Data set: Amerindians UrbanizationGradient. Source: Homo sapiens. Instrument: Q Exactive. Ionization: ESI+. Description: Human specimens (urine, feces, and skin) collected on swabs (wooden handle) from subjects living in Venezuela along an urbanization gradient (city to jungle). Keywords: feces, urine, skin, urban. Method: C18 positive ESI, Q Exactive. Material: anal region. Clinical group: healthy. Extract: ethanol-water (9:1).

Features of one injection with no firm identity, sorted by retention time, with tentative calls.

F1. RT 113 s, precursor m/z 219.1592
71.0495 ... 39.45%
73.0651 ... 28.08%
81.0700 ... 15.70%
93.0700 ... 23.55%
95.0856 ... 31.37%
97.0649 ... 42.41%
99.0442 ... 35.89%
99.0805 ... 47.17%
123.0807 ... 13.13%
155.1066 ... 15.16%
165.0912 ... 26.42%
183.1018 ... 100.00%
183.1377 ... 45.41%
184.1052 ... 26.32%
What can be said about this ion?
Ion C11H23O4+, likely [M+H]+ of C11H22O4; structure open. Estimated probability 0.95.
Peaks:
183.1377 C11H19O2+ loss of 2 H2O
155.1066 C9H15O2+ loss of C2H8O2
99.0805 C6H11O+
99.0442 C5H7O2+
97.0649 C6H9O+
95.0856 C7H11+
93.0700 C7H9+
81.0700 C6H9+
73.0651 C4H9O+
71.0495 C4H7O+

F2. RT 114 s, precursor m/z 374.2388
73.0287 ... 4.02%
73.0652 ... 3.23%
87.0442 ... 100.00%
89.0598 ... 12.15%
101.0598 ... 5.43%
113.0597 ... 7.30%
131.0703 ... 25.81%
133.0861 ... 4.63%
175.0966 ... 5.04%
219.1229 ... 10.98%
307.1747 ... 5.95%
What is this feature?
Best ion formula, uncertain: C15H36NO9+. Estimated probability 0.66.
Peaks:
307.1747 C14H27O7+ loss of CH9NO2
175.0966 C8H15O4+
133.0861 C6H13O3+
131.0703 C6H11O3+
113.0597 C6H9O2+
101.0598 C5H9O2+
89.0598 C4H9O2+
87.0442 C4H7O2+
73.0287 C3H5O2+
Chance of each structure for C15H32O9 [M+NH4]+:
41% COC(O)COCCOCCOCCOCCOCCOCCO
59% other

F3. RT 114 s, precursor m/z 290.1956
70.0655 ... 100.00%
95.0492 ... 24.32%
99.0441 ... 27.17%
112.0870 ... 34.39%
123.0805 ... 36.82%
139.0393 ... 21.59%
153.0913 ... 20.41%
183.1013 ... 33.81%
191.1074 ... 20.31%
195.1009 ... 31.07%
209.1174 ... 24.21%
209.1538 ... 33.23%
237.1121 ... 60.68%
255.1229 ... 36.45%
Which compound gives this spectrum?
Ion C14H28NO5+, likely [M+H]+ of C14H27NO5; structure open. A better scan would help confirm this. Estimated probability 0.71.
Peaks:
209.1538 C13H21O2+ loss of CH7NO3
209.1174 C12H17O3+ loss of C2H11NO2
195.1009 C11H15O3+ loss of C3H13NO2
191.1074 C12H15O2+ loss of C2H13NO3
153.0913 C9H13O2+
139.0393 C7H7O3+
99.0441 C5H7O2+
95.0492 C6H7O+
70.0655 C4H8N+

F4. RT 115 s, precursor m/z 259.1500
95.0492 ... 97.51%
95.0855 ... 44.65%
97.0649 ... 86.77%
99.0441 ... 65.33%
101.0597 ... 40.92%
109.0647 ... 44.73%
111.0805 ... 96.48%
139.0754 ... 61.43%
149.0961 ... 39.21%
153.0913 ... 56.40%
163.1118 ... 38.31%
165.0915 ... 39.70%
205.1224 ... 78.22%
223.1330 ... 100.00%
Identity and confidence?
Small ions: 95.0855 C7H11+. No formula scored well. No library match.

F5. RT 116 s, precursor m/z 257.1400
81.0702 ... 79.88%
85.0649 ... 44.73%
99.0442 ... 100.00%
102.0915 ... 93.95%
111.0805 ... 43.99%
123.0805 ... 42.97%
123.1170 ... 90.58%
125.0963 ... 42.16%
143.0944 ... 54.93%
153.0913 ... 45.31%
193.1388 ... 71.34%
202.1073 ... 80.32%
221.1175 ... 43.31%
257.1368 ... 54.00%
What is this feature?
Small ions: 123.1170 C9H15+, 102.0915 C5H12NO+, 99.0442 C5H7O2+, 85.0649 C5H9O+, 81.0702 C6H9+. No formula scored well. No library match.

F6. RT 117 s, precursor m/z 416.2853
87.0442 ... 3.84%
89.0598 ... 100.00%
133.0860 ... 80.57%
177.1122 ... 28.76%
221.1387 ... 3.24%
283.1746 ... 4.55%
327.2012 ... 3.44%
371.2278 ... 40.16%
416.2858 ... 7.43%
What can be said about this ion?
Ion C18H42NO9+, likely [M+NH4]+ of C18H38O9; structure open. Class: Organooxygen compounds. Estimated probability 0.84.
Peaks:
416.2858 C18H42NO9+ (precursor)
371.2278 C16H35O9+ loss of C2H7N
283.1746 C12H27O7+
177.1122 C8H17O4+
133.0860 C6H13O3+
89.0598 C4H9O2+
Chance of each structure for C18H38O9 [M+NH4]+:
41% 3,6,9,12,15,18,21,24-octaoxahexacosan-1-ol, CCOCCOCCOCCOCCOCCOCCOCCOCCO
59% other

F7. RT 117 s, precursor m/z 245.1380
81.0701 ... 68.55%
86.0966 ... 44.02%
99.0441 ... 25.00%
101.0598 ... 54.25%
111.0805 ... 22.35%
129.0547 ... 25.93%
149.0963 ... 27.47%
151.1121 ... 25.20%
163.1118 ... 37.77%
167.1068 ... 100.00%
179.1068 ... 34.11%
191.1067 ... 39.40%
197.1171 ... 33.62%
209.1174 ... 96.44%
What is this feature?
Neutral losses: 2 H2O to 209.1174, 3 H2O to 191.1067. Small ions: 151.1121 C10H15O+, 86.0966 C5H12N+, 81.0701 C6H9+. No formula scored well. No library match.

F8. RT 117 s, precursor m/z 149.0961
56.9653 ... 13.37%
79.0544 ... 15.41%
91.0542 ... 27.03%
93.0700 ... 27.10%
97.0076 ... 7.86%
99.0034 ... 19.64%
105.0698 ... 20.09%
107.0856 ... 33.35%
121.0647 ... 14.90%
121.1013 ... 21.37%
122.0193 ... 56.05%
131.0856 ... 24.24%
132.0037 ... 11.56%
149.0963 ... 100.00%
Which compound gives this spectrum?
Ion formula C10H13O+; adduct and structure open. Estimated probability 1.00.
Peaks:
149.0963 C10H13O+ (precursor)
131.0856 C10H11+ loss of H2O
121.0647 C8H9O+ loss of C2H4
107.0856 C8H11+ loss of C2H2O
105.0698 C8H9+ loss of C2H4O
93.0700 C7H9+ loss of C3H4O
91.0542 C7H7+ loss of C3H6O
79.0544 C6H7+ loss of C4H6O

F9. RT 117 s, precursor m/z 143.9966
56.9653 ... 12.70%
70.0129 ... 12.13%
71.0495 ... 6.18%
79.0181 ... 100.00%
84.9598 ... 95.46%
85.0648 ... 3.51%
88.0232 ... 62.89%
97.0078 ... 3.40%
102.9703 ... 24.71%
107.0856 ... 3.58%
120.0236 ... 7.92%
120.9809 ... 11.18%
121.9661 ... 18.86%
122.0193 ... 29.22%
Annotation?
Likely inorganic or metal-containing ion. A better scan would help confirm this. Estimated probability 0.78.

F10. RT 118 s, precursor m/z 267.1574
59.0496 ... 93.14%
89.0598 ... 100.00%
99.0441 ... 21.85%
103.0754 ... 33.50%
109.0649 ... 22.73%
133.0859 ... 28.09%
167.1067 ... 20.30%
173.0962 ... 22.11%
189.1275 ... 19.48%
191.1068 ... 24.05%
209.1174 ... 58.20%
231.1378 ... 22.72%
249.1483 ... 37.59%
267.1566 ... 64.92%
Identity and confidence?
Best ion formula, uncertain: C15H23O4+. A better scan would help confirm this. Estimated probability 0.84.
Peaks:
267.1566 C15H23O4+ (precursor)
249.1483 C15H21O3+ loss of H2O
231.1378 C15H19O2+ loss of 2 H2O
209.1174 C12H17O3+ loss of C3H6O
191.1068 C12H15O2+ loss of C3H8O2
189.1275 C13H17O+ loss of C2H6O3
173.0962 C12H13O+ loss of C3H10O3
167.1067 C10H15O2+
109.0649 C7H9O+
103.0754 C5H11O2+
99.0441 C5H7O2+
59.0496 C3H7O+

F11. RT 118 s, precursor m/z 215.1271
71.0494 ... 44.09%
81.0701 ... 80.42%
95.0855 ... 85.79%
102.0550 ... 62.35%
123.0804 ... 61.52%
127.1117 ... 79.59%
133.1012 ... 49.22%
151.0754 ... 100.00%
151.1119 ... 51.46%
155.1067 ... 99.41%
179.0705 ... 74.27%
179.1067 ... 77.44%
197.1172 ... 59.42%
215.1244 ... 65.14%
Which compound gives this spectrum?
Neutral losses: H2O to 197.1172, 2 H2O to 179.1067, C2H4O2 to 155.1067, CH2O2 + H2O to 151.1119. Small ions: 151.1119 C10H15O+, 95.0855 C7H11+, 81.0701 C6H9+, 71.0494 C4H7O+. No formula scored well. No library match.

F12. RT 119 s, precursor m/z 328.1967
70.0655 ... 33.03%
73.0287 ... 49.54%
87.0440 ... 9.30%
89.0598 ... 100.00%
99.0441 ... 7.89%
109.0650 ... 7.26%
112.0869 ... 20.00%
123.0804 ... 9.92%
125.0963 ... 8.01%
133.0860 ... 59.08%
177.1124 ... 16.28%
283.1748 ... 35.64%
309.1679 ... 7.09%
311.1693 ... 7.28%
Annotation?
Best ion formula, uncertain: C13H30NO8+. The call may need more than this one scan. Estimated probability 0.56.
Peaks:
311.1693 C13H27O8+ loss of NH3
283.1748 C12H27O7+ loss of CH3NO
177.1124 C8H17O4+
133.0860 C6H13O3+
109.0650 C7H9O+
99.0441 C5H7O2+
89.0598 C4H9O2+
87.0440 C4H7O2+
73.0287 C3H5O2+

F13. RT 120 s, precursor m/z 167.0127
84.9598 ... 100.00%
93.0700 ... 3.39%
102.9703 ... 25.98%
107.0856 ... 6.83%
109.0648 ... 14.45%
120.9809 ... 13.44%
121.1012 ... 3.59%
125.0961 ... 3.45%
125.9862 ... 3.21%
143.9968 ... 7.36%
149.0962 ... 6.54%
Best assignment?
Likely inorganic or metal-containing ion. Estimated probability 0.80.

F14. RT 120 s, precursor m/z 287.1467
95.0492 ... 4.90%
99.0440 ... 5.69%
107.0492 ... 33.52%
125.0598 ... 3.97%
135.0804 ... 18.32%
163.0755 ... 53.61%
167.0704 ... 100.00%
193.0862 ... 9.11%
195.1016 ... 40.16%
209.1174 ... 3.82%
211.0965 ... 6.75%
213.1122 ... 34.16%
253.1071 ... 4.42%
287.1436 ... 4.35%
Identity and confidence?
Ion C14H23O6+, likely [M+H]+ of C14H22O6; structure open. Estimated probability 0.85.
Peaks:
253.1071 C13H17O5+ loss of CH6O
213.1122 C11H17O4+ loss of C3H6O2
211.0965 C11H15O4+ loss of C3H8O2
195.1016 C11H15O3+ loss of C3H8O3
193.0862 C11H13O3+ loss of C3H10O3
167.0704 C9H11O3+
135.0804 C9H11O+
107.0492 C7H7O+
99.0440 C5H7O2+
95.0492 C6H7O+
Chance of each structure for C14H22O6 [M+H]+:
14% COc1cc(CCCO)cc(OC)c1OC(CO)CO
86% other

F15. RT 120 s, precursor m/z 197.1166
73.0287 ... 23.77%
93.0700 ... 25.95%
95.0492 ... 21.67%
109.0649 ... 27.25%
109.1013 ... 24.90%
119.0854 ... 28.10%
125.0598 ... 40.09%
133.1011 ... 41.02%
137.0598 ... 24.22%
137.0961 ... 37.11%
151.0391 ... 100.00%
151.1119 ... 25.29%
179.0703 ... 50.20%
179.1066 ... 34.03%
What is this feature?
Neutral losses: H2O to 179.1066, CH2O2 to 151.1119, C2H4O2 to 137.0961, CH2O2 + H2O to 133.1011. Small ions: 151.1119 C10H15O+, 133.1011 C10H13+, 119.0854 C9H11+, 109.1013 C8H13+, 109.0649 C7H9O+, 93.0700 C7H9+, 73.0287 C3H5O2+. No formula scored well. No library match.

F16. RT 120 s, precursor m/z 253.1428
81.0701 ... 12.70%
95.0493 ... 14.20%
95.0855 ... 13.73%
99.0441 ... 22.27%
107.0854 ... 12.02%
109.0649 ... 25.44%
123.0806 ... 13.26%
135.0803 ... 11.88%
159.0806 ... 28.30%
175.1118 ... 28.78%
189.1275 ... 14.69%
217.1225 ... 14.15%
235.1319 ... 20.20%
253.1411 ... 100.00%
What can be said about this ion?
Neutral losses: H2O to 235.1319, 2 H2O to 217.1225, CH2O2 + H2O to 189.1275, C6H10O4 to 107.0854. Small ions: 107.0854 C8H11+, 95.0855 C7H11+, 95.0493 C6H7O+, 81.0701 C6H9+. No formula scored well. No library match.

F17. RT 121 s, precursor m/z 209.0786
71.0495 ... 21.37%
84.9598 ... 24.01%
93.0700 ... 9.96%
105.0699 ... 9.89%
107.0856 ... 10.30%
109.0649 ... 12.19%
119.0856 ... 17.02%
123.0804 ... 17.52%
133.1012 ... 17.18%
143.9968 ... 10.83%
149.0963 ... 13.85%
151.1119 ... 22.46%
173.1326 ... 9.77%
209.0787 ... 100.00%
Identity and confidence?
Best ion formula, uncertain: C9H14NaO4+. Estimated probability 0.56.
Peaks:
209.0787 C9H14NaO4+ (precursor)
109.0649 C7H9O+
107.0856 C8H11+
105.0699 C8H9+
93.0700 C7H9+
71.0495 C4H7O+

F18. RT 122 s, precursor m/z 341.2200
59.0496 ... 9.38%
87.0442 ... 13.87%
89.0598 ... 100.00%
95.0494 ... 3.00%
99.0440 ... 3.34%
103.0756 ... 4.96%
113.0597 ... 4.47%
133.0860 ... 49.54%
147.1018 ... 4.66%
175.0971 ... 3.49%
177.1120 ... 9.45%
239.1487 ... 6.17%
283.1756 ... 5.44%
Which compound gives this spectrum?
Small ions: 89.0598 C4H9O2+, 87.0442 C4H7O2+, 59.0496 C3H7O+. No formula scored well. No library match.

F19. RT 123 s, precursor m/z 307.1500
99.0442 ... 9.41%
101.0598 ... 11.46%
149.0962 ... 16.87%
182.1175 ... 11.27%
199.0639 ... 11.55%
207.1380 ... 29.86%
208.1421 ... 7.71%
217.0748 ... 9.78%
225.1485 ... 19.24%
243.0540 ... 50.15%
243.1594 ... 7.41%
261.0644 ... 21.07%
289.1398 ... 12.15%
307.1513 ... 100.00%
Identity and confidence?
Ion C15H24NaO5+, likely [M+Na]+ of C15H24O5; structure open. Estimated probability 0.80.
Peaks:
307.1513 C15H24NaO5+ (precursor)
289.1398 C15H22NaO4+ loss of H2O
243.1594 C13H23O4+ loss of C2HNaO
225.1485 C13H21O3+ loss of C2H3NaO2
207.1380 C13H19O2+
149.0962 C10H13O+
101.0598 C5H9O2+
99.0442 C5H7O2+

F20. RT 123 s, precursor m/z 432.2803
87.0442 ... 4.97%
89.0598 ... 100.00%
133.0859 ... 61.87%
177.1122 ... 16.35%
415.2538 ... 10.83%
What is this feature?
[M+NH4]+ of C18H38O10, probably Nonaethylene glycol, OCCOCCOCCOCCOCCOCCOCCOCCOCCO. Class: Organooxygen compounds. Estimated probability 0.88.
Peaks:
415.2538 C18H39O10+ loss of NH3
177.1122 C8H17O4+ (piece *CCOCCOCCOCCO)
133.0859 C6H13O3+ (piece *CCOCCOCCO)
89.0598 C4H9O2+ (piece *CCOCCO)
87.0442 C4H7O2+
Chance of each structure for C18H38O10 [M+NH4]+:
88% Nonaethylene glycol, OCCOCCOCCOCCOCCOCCOCCOCCOCCO
12% other

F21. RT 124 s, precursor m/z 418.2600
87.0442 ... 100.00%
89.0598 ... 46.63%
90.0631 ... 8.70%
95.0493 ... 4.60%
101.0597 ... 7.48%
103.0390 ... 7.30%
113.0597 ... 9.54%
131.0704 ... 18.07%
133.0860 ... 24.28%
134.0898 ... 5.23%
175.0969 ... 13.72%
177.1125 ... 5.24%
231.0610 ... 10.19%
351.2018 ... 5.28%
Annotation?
Small ions: 103.0390 C4H7O3+, 89.0598 C4H9O2+, 87.0442 C4H7O2+. Formula candidates: C24H36NO5+ 0.18. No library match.

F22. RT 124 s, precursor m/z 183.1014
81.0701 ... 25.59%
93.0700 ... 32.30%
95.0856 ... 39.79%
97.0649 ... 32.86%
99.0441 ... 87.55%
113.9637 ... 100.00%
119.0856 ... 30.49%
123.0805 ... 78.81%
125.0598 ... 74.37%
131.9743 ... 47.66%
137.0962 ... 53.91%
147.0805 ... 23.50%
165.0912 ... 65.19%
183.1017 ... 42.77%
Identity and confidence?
Ion formula C10H15O3+; adduct and structure open. Estimated probability 0.99.
Peaks:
183.1017 C10H15O3+ (precursor)
165.0912 C10H13O2+ loss of H2O
147.0805 C10H11O+ loss of 2 H2O
137.0962 C9H13O+ loss of CH2O2
125.0598 C7H9O2+ loss of C3H6O
119.0856 C9H11+ loss of CH2O2 + H2O
99.0441 C5H7O2+ loss of C5H8O
97.0649 C6H9O+ loss of C4H6O2
95.0856 C7H11+ loss of C3H4O3
93.0700 C7H9+ loss of C3H6O3
81.0701 C6H9+

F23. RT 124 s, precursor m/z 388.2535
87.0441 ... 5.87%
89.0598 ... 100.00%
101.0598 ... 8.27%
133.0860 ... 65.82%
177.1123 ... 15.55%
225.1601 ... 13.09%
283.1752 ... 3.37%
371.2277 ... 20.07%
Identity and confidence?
[M+NH4]+ of C16H34O9, probably Octaethylene glycol, OCCOCCOCCOCCOCCOCCOCCOCCO. Class: Organooxygen compounds. Estimated probability 0.74.
Peaks:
371.2277 C16H35O9+ loss of NH3
177.1123 C8H17O4+ (piece *CCOCCOCCOCCO)
133.0860 C6H13O3+ (piece *CCOCCOCCO)
101.0598 C5H9O2+
89.0598 C4H9O2+ (piece *CCOCCO)
87.0441 C4H7O2+
Chance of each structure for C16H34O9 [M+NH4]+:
74% Octaethylene glycol, OCCOCCOCCOCCOCCOCCOCCOCCO
26% other

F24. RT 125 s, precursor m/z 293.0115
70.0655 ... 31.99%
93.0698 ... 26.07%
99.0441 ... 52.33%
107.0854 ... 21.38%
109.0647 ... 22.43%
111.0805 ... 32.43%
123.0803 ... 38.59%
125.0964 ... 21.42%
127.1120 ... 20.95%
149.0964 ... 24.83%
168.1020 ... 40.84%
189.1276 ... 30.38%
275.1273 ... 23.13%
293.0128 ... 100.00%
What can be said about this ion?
Small ions: 70.0655 C4H8N+. No formula scored well. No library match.

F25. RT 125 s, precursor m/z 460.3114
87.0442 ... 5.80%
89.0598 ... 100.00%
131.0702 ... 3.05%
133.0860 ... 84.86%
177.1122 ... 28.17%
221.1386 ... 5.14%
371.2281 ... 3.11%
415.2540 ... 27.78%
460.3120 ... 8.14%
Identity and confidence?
Tentatively PEG-10EO, CCOCCOCCOCCOCCOCCOCCOCCOCCOCCO (C20H42O10, [M+NH4]+). Class: Organooxygen compounds. Estimated probability 0.55.
Peaks:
460.3120 C20H46NO10+ (precursor)
415.2540 C18H39O10+ loss of C2H7N
221.1386 C10H21O5+
177.1122 C8H17O4+
133.0860 C6H13O3+
89.0598 C4H9O2+
87.0442 C4H7O2+
Chance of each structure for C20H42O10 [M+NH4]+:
55% PEG-10EO, CCOCCOCCOCCOCCOCCOCCOCCOCCOCCO
45% other

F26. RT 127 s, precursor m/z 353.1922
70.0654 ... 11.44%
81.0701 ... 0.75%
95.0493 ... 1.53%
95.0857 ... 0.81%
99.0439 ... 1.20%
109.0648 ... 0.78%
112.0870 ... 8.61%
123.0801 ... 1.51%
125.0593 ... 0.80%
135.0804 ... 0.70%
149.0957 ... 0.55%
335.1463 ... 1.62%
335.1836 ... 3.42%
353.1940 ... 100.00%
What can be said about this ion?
Small ions: 95.0857 C7H11+, 95.0493 C6H7O+, 81.0701 C6H9+, 70.0654 C4H8N+. No formula scored well. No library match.

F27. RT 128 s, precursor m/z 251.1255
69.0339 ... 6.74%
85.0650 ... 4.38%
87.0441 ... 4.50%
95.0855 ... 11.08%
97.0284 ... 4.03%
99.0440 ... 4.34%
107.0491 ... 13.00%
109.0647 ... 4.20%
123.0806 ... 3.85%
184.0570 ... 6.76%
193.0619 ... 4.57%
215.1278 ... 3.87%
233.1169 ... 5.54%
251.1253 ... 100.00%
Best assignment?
Best ion formula, uncertain: C12H20NaO4+. Estimated probability 0.77.
Peaks:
251.1253 C12H20NaO4+ (precursor)
215.1278 C11H19O4+ loss of CHNa
109.0647 C7H9O+
107.0491 C7H7O+
99.0440 C5H7O2+
97.0284 C5H5O2+
95.0855 C7H11+
87.0441 C4H7O2+
85.0650 C5H9O+
69.0339 C4H5O+

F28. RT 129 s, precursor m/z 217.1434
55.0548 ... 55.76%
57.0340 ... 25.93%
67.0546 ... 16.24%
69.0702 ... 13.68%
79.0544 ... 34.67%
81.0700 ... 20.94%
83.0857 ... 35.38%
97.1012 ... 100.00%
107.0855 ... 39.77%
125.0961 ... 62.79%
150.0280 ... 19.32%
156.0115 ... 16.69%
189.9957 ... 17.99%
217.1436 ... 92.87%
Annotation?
A weak lead: MG 8:0;O, C11H22O5, [M+H-H2O]+. Estimated probability 0.64.
Peaks:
217.1436 C11H21O4+ (precursor)
107.0855 C8H11+
97.1012 C7H13+
83.0857 C6H11+
81.0700 C6H9+
79.0544 C6H7+
69.0702 C5H9+
67.0546 C5H7+
57.0340 C3H5O+
55.0548 C4H7+

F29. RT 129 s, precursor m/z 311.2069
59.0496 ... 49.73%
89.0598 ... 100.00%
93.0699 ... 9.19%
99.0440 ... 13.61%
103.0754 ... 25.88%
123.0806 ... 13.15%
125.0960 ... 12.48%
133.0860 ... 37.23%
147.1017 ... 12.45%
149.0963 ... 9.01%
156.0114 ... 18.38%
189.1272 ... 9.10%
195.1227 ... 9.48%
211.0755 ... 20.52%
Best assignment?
Best ion formula, uncertain: C14H31O7+. Estimated probability 0.64.
Peaks:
195.1227 C8H19O5+
149.0963 C10H13O+
147.1017 C7H15O3+
133.0860 C6H13O3+
103.0754 C5H11O2+
99.0440 C5H7O2+
93.0699 C7H9+
89.0598 C4H9O2+
59.0496 C3H7O+
